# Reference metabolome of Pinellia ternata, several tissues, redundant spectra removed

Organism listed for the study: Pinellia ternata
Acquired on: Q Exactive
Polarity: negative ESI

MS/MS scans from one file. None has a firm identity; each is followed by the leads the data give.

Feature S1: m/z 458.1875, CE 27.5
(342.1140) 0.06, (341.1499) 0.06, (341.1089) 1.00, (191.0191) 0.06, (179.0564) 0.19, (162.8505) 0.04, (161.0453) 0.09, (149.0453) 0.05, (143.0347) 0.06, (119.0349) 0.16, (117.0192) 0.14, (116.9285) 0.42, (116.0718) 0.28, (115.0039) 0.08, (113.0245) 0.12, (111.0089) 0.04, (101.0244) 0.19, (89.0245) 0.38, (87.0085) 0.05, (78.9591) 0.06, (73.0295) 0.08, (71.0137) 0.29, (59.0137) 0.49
Reads as magnesium adduct ion (MgC17H30N4O9-). Confidence 0.52.

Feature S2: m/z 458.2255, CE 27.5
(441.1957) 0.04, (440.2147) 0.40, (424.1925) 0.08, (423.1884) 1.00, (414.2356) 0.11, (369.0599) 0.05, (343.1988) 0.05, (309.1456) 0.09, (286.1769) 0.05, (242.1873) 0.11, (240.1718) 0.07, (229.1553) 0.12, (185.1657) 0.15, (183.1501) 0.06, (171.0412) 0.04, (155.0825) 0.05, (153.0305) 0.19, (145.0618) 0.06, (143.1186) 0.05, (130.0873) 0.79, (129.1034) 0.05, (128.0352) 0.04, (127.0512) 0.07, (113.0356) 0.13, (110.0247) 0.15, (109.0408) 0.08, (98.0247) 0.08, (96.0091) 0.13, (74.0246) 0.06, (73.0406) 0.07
Likely formula C19H33N5O8 ([M-H]-, ion C19H32N5O8-). Confidence 0.80.
Fragment ions: 73.0406 C2H5N2O-; 74.0246 C2H4NO2-; 96.0091 C4H2NO2-; 98.0247 C4H4NO2-; 109.0408 C5H5N2O-; 110.0247 C5H4NO2-; 113.0356 C4H5N2O2-; 127.0512 C5H7N2O2-; 128.0352 C5H6NO3-; 129.1034 C6H13N2O-; 130.0873 C6H12NO2-; 143.1186 C7H15N2O-; 145.0618 C5H9N2O3-; 153.0305 C6H5N2O3-; 155.0825 C7H11N2O2-; 171.0412 C6H7N2O4-; 183.1501 C10H19N2O-; 185.1657 C10H21N2O-; 229.1553 C11H21N2O3-; 240.1718 C12H22N3O2-; 242.1873 C12H24N3O2-; 286.1769 C13H24N3O4-; 309.1456 C15H21N2O5-; 343.1988 C15H27N4O5-; 414.2356 C18H32N5O6- (loss of CO2); 423.1884 C19H27N4O7- (loss of H2O + NH3); 440.2147 C19H30N5O7- (loss of H2O)

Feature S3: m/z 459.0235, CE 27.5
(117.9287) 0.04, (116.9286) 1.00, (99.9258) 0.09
Likely inorganic or metal-containing ion. Confidence 0.80.

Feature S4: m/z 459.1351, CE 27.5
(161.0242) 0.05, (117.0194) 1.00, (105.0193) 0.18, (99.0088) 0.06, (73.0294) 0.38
Best ion formula, uncertain: C16H27O15-. Confidence 0.76.
Fragment ions: 73.0294 C3H5O2-; 99.0088 C4H3O3-; 105.0193 C3H5O4-; 117.0194 C4H5O4-; 161.0242 C9H5O3-

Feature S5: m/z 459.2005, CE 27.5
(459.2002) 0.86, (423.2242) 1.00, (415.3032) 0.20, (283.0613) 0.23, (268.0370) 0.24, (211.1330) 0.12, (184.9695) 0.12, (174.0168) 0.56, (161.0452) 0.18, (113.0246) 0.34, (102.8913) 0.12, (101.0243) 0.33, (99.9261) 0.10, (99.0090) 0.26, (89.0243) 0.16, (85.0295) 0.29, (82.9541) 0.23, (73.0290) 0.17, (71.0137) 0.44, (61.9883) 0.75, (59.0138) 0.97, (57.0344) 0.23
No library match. No confident formula. Mass differences fit HCl to 423.2242. By mass alone: 113.0246 C5H5O3-, 101.0243 C4H5O3-, 99.0090 C4H3O3-, 89.0243 C3H5O3-, 85.0295 C4H5O2-, 71.0137 C3H3O2-, 59.0138 C2H3O2-, 57.0344 C3H5O-. Often a marker: 113.0246 (hexuronic acid or hexose fragment), 89.0243 (lactate); isomers are possible.

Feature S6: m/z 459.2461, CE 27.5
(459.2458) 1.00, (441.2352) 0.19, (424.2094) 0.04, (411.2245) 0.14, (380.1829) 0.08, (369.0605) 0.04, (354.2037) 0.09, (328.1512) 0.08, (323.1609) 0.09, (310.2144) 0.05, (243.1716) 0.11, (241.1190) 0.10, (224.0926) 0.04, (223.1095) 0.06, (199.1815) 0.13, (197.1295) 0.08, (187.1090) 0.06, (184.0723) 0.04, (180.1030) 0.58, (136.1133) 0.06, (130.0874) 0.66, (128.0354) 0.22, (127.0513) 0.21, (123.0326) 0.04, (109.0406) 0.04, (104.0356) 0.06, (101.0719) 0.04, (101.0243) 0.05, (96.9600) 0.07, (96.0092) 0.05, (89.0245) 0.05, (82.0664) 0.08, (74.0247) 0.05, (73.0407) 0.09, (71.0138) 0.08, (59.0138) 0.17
Likely formula C20H36N4O8 ([M-H]-, ion C20H35N4O8-). Confidence 0.78.
Fragment ions: 59.0138 C2H3O2-; 71.0138 C3H3O2-; 73.0407 C2H5N2O-; 74.0247 C2H4NO2-; 82.0664 C5H8N-; 89.0245 C3H5O3-; 96.0092 C4H2NO2-; 101.0243 C4H5O3-; 101.0719 C4H9N2O-; 104.0356 C3H6NO3-; 109.0406 C5H5N2O-; 127.0513 C5H7N2O2-; 128.0354 C5H6NO3-; 130.0874 C6H12NO2-; 136.1133 C9H14N-; 180.1030 C10H14NO2-; 184.0723 C7H10N3O3-; 187.1090 C8H15N2O3-; 197.1295 C10H17N2O2-; 199.1815 C11H23N2O-; 223.1095 C11H15N2O3-; 224.0926 C11H14NO4-; 241.1190 C11H17N2O4-; 243.1716 C12H23N2O3-; 310.2144 C16H28N3O3-; 323.1609 C16H23N2O5-; 328.1512 C14H22N3O6-; 354.2037 C17H28N3O5-; 380.1829 C18H26N3O6- (loss of C2H9NO2); 411.2245 C19H31N4O6- (loss of CH4O2); 424.2094 C20H30N3O7- (loss of H2O + NH3); 441.2352 C20H33N4O7- (loss of H2O); 459.2458 C20H35N4O8- (precursor)

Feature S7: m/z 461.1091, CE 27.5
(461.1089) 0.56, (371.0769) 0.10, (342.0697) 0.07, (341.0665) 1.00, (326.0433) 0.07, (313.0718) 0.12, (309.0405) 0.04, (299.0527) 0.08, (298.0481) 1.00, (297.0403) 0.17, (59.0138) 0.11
Likely Swertiajaponin, COc1cc2oc(-c3ccc(O)c(O)c3)cc(=O)c2c(O)c1C1OC(CO)C(O)C(O)C1O or a close isomer (C22H22O11, [M-H]-). Likely class: Flavonoids. Confidence 0.77.
Fragment ions: 59.0138 C2H3O2-; 297.0403 C16H9O6-; 298.0481 C16H10O6-•; 309.0405 C17H9O6-; 313.0718 C17H13O6-; 341.0665 C18H13O7-; 371.0769 C19H15O8- (loss of C3H6O3); 461.1089 C22H21O11- (precursor)

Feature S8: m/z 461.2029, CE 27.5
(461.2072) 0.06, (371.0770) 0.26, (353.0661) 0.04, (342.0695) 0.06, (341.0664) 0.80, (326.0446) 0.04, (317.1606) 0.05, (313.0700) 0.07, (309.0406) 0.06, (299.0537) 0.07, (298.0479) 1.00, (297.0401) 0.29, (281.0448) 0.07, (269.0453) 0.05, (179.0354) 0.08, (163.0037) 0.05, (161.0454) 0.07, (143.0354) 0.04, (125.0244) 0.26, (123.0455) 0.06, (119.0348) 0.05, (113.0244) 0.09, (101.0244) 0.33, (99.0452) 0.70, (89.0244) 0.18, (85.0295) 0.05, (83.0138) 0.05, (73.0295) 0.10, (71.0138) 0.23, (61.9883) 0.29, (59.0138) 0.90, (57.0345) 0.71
Ion formula C21H33O11-; adduct and structure open. Confidence 0.92.
Fragment ions: 57.0345 C3H5O-; 59.0138 C2H3O2-; 71.0138 C3H3O2-; 73.0295 C3H5O2-; 83.0138 C4H3O2-; 85.0295 C4H5O2-; 89.0244 C3H5O3-; 99.0452 C5H7O2-; 101.0244 C4H5O3-; 113.0244 C5H5O3-; 119.0348 C4H7O4-; 123.0455 C7H7O2-; 125.0244 C6H5O3-; 143.0354 C6H7O4-; 161.0454 C6H9O5-; 179.0354 C9H7O4-; 317.1606 C15H25O7-; 461.2072 C21H33O11- (precursor)

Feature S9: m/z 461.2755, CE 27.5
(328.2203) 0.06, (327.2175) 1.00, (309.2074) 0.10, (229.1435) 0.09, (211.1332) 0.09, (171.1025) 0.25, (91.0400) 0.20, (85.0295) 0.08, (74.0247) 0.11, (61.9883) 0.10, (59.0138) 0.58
Best ion formula, uncertain: C23H41O9-. Confidence 0.75.
Fragment ions: 59.0138 C2H3O2-; 85.0295 C4H5O2-; 91.0400 C3H7O3-; 171.1025 C9H15O3-; 211.1332 C12H19O3-; 309.2074 C18H29O4-; 327.2175 C18H31O5-

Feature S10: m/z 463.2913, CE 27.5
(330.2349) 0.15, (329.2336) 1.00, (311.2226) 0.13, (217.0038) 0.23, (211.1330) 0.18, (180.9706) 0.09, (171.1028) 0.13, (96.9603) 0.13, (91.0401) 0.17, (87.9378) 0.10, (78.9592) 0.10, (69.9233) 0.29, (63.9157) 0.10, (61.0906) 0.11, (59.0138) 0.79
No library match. No confident formula. By mass alone: 171.1028 C9H15O3-, 91.0401 C3H7O3-, 59.0138 C2H3O2-.

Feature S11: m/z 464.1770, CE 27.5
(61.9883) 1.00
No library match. Candidate ion formulas, none certain: C19H30NO12- 0.88.

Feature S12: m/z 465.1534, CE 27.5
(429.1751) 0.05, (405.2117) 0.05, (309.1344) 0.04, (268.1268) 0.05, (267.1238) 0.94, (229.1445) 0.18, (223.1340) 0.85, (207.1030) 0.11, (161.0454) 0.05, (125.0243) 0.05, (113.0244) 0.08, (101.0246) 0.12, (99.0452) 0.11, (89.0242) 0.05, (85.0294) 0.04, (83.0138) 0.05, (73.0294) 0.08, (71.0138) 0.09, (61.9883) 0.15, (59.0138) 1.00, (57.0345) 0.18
Best ion formula, uncertain: C20H30ClO10-. Confidence 0.80.
Fragment ions: 57.0345 C3H5O-; 59.0138 C2H3O2-; 71.0138 C3H3O2-; 73.0294 C3H5O2-; 83.0138 C4H3O2-; 85.0294 C4H5O2-; 89.0242 C3H5O3-; 99.0452 C5H7O2-; 101.0246 C4H5O3-; 113.0244 C5H5O3-; 125.0243 C6H5O3-; 161.0454 C6H9O5-; 207.1030 C12H15O3-; 223.1340 C13H19O3-; 229.1445 C12H21O4-; 267.1238 C14H19O5-; 309.1344 C16H21O6-

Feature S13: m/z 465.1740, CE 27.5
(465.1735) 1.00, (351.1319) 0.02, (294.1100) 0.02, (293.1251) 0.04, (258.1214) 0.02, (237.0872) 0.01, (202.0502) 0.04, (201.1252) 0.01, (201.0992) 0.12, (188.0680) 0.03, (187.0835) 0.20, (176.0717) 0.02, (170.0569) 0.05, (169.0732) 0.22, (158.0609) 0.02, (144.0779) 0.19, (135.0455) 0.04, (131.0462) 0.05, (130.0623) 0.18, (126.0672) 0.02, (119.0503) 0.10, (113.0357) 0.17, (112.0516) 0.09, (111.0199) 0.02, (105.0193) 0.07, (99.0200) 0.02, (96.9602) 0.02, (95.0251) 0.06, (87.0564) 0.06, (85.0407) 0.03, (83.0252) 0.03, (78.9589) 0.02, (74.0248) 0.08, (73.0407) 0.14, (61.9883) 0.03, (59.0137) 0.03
Best ion formula, uncertain: C19H25N6O8-. Likely class: Polypeptides. Confidence 0.60.
Fragment ions: 59.0137 C2H3O2-; 73.0407 C2H5N2O-; 74.0248 C2H4NO2-; 83.0252 C3H3N2O-; 85.0407 C3H5N2O-; 87.0564 C3H7N2O-; 95.0251 C4H3N2O-; 99.0200 C3H3N2O2-; 105.0193 C3H5O4-; 111.0199 C4H3N2O2-; 112.0516 C4H6N3O-; 113.0357 C4H5N2O2-; 119.0503 C8H7O-; 126.0672 C5H8N3O-; 130.0623 C4H8N3O2-; 131.0462 C4H7N2O3-; 135.0455 C8H7O2-; 144.0779 C5H10N3O2-; 158.0609 C10H8NO-; 169.0732 C6H9N4O2-; 170.0569 C6H8N3O3-; 176.0717 C10H10NO2-; 187.0835 C6H11N4O3-; 188.0680 C6H10N3O4-; 201.0992 C7H13N4O3-; 201.1252 C9H17N2O3-; 202.0502 C9H6N4O2-•; 258.1214 C9H16N5O4-; 294.1100 C13H16N3O5-; 351.1319 C15H19N4O6-; 465.1735 C19H25N6O8- (precursor)

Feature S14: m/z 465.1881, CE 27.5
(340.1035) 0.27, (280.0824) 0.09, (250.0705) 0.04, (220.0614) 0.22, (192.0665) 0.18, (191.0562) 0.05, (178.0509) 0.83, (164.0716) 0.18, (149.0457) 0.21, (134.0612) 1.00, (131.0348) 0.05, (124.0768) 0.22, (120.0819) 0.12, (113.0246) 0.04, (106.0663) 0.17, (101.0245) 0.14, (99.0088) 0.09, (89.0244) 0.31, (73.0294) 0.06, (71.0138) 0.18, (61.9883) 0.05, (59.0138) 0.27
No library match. Candidate ion formulas, none certain: C22H29N2O9- 0.70. If right, neutral C22H30N2O9, [M-H]-. Under C22H29N2O9-: assigned ions: 340.1035 C15H18NO8-, 280.0824 C13H14NO6-, 220.0614 C11H10NO4-, 192.0665 C10H10NO3-, 191.0562 C7H11O6-, 178.0509 C9H8NO3-, 164.0716 C9H10NO2-, 149.0457 C5H9O5-, 134.0612 C8H8NO-, 131.0348 C5H7O4-, 124.0768 C7H10NO-, 120.0819 C8H10N-, 113.0246 C5H5O3-, 106.0663 C7H8N-, 101.0245 C4H5O3-, 99.0088 C4H3O3-, 89.0244 C3H5O3-, 73.0294 C3H5O2-, 71.0138 C3H3O2-, 59.0138 C2H3O2-.

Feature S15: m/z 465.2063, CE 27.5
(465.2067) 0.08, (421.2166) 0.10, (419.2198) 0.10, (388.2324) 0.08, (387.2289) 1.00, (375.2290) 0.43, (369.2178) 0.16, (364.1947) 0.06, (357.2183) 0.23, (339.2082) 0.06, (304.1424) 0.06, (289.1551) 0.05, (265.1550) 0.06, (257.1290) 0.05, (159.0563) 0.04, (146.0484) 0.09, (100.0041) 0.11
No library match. Candidate ion formulas, none certain: C23H33N2O6S- 0.71. Under C23H33N2O6S-: assigned ions: 421.2166 C22H33N2O4S-, 419.2198 C22H31N2O6-, 387.2289 C22H31N2O4-, 375.2290 C21H31N2O4-, 369.2178 C22H29N2O3-, 364.1947 C20H30NO3S-, 357.2183 C21H29N2O3-, 339.2082 C21H27N2O2-, 289.1551 C16H21N2O3-, 257.1290 C15H17N2O2-, 159.0563 C9H7N2O-, 100.0041 C3H2NO3-. Mass differences fit CO2 to 421.2166.
